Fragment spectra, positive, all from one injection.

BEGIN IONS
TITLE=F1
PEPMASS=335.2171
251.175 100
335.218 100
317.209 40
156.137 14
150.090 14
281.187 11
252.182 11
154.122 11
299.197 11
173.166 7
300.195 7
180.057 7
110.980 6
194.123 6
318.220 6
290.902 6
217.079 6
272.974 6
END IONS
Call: Tentative formulas, best first: C15H31N2O6+, score 0.85. If right, neutral C15H30N2O6, [M+H]+. If C15H31N2O6+: assigned ions: 317.209 C15H29N2O5+, 299.197 C15H27N2O4+, 281.187 C15H25N2O3+, 252.182 C11H26NO5+, 251.175 C14H23N2O2+, 173.166 C9H21N2O+, 154.122 C9H16NO+, 150.090 C9H12NO+. Losses from the precursor: 2 H2O to 299.197, 3 H2O to 281.187. Retention 0.7 min.

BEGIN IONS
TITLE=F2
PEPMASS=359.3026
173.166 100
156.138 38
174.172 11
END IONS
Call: Tentative formulas, best first: C18H39N4O3+, score 0.15. Retention 0.7 min.

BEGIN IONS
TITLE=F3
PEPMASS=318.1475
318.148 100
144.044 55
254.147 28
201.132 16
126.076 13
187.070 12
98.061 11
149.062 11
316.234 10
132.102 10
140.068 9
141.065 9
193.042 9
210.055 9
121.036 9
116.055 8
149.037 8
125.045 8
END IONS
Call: By mass alone: 98.061 C5H8NO+. Retention 1.0 min.

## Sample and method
Organism or sample type: Homo sapiens
Acquired on: impact
Preparation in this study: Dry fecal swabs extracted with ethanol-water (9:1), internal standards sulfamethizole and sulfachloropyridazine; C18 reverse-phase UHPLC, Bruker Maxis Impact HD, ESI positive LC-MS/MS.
Time: day 24
Clinical group: healthy
Material: feces
Method: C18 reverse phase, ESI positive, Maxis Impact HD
Extract: ethanol-water (9:1)
Dataset: Malawi Legume Study
MassIVE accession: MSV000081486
